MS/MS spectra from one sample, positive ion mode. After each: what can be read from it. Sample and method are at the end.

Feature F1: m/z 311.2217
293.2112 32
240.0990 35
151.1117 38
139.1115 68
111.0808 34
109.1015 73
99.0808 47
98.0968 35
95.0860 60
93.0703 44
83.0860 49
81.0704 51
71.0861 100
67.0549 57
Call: Fragments with one fitting formula: 109.1015 C8H13+, 95.0860 C7H11+, 71.0861 C5H11+. Retention 4.0 min.

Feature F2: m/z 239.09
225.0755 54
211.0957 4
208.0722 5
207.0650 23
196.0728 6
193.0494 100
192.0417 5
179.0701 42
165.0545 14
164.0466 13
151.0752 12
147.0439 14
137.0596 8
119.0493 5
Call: Unknown. Retention 4.0 min.

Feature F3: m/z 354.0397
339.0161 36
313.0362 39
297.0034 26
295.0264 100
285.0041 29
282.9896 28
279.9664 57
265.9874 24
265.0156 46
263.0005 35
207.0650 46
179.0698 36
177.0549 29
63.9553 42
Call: Reads as metal adduct ion. Estimated probability 0.58. Retention 4.0 min.

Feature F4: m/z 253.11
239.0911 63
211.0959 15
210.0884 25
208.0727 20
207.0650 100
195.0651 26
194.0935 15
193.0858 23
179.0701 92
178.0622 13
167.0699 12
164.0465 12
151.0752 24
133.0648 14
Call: Reads as metal adduct ion. Estimated probability 0.51. Retention 4.0 min.

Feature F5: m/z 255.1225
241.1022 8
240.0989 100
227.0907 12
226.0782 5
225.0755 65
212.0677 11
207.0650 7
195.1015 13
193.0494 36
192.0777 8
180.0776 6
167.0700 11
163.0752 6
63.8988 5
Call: Unassigned. Retention 4.0 min.

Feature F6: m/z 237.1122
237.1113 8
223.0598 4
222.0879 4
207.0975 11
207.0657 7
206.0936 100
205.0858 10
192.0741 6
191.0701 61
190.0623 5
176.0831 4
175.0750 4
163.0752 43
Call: Not annotated. Retention 4.0 min.

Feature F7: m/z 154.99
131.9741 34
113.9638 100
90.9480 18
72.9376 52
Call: Reads as inorganic or metal-containing ion. Estimated probability 0.80. Retention 4.0 min.

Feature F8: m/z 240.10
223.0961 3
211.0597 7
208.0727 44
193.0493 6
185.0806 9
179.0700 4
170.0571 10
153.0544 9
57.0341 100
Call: Fragments with one fitting formula: 57.0341 C3H5O+. Retention 4.0 min.

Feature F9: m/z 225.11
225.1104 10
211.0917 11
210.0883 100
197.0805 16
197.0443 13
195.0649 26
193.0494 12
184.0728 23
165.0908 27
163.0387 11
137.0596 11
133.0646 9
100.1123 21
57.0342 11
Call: Fragments with one fitting formula: 57.0342 C3H5O+. Retention 4.0 min.

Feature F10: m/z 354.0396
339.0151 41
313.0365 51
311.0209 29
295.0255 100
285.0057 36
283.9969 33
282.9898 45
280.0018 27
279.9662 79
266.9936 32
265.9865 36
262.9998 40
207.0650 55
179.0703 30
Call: Reads as metal adduct ion. Estimated probability 0.58. Retention 4.1 min.

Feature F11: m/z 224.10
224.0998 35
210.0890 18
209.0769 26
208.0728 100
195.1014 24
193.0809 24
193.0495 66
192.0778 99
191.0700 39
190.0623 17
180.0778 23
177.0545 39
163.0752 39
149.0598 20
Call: The ion is C12H15O4+. What was isolated is the M+1 isotope of that ion. Estimated probability 0.94. Retention 4.1 min.

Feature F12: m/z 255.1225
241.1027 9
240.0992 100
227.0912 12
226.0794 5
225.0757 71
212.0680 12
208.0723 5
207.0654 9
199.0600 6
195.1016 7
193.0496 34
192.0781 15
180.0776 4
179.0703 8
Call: No confident match or formula. Retention 4.1 min.

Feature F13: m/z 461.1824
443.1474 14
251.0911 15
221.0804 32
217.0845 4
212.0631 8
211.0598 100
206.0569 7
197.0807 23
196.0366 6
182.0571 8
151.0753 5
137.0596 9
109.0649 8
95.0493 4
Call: Unassigned. Retention 4.1 min.

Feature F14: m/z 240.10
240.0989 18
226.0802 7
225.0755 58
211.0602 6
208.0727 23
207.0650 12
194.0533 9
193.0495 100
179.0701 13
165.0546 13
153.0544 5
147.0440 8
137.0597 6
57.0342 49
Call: Fragments with one fitting formula: 57.0342 C3H5O+. Retention 4.1 min.

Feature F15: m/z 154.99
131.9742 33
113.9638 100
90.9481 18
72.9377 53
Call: Reads as inorganic or metal-containing ion. Estimated probability 0.80. Retention 4.1 min.

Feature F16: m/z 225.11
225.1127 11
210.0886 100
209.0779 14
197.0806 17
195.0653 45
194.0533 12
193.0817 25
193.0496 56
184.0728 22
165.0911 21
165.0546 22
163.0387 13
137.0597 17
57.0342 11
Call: Fragments with one fitting formula: 57.0342 C3H5O+. Retention 4.1 min.

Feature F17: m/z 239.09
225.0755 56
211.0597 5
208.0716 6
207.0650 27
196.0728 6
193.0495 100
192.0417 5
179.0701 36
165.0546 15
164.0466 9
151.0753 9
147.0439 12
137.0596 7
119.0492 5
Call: No confident match or formula. Retention 4.1 min.

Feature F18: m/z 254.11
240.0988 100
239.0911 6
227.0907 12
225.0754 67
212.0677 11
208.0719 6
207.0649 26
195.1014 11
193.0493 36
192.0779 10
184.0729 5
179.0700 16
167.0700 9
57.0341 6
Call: Likely calcium adduct ion: CaC8H24NO3S+. Estimated probability 0.51. Retention 4.1 min.

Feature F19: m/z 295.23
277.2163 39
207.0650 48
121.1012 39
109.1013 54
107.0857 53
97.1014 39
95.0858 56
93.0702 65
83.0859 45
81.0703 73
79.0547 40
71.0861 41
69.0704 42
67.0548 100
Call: Fragments with one fitting formula: 93.0702 C7H9+, 81.0703 C6H9+, 67.0548 C5H7+. Retention 4.1 min.

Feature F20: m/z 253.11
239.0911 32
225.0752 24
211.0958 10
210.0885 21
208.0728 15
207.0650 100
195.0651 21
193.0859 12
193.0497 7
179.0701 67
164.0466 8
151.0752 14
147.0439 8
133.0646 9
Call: Reads as metal adduct ion. Estimated probability 0.51. Retention 4.1 min.

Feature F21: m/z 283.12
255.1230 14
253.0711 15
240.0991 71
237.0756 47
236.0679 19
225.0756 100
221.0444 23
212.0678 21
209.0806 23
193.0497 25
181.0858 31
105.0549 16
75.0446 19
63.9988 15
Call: Fragments with one fitting formula: 105.0549 C4H9O3+, 75.0446 C3H7O2+. Retention 4.2 min.

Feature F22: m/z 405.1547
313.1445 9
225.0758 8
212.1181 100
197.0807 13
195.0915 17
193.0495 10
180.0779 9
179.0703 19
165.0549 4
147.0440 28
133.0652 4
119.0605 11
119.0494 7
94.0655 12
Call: Fragments with one fitting formula: 119.0605 C7H7N2+, 94.0655 C6H8N+. Retention 4.2 min.

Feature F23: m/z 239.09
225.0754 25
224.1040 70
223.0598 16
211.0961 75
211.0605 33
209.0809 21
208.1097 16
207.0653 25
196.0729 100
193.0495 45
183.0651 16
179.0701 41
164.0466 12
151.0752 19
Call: Not annotated. Retention 4.2 min.

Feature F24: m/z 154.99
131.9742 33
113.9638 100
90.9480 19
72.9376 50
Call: Reads as inorganic or metal-containing ion. Estimated probability 0.80. Retention 4.2 min.

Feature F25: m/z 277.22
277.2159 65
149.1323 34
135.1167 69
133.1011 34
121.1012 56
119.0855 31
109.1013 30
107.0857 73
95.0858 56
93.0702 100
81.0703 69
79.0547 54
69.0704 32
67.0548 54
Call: Fragments with one fitting formula: 69.0704 C5H9+, 67.0548 C5H7+. Retention 4.2 min.

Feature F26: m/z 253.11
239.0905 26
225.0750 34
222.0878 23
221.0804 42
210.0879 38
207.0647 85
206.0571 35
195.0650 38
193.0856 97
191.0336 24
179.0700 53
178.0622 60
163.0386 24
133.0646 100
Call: Reads as metal adduct ion. Estimated probability 0.51. Retention 4.2 min.

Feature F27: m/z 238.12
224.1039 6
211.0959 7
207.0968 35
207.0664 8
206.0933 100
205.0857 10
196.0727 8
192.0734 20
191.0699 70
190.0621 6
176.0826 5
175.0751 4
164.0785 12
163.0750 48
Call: Unknown. Retention 4.2 min.

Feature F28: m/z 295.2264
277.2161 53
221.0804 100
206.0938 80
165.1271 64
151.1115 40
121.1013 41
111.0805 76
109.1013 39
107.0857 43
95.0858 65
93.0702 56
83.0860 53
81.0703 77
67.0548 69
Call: Fragments with one fitting formula: 95.0858 C7H11+, 81.0703 C6H9+, 67.0548 C5H7+. Retention 4.2 min.

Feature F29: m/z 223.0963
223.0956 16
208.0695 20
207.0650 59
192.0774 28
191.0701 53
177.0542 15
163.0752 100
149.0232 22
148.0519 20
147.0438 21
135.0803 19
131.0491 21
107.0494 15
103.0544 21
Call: Fragments with one fitting formula: 103.0544 C8H7+. Retention 4.2 min.

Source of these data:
Organism: Euphorbiaceae
MS platform: Q-Exactive Plus
Preparation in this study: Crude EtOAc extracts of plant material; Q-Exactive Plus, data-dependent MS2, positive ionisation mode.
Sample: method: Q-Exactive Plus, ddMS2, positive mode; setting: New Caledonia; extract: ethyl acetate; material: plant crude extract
Title: New Caledonian Euphorbiaceae part1
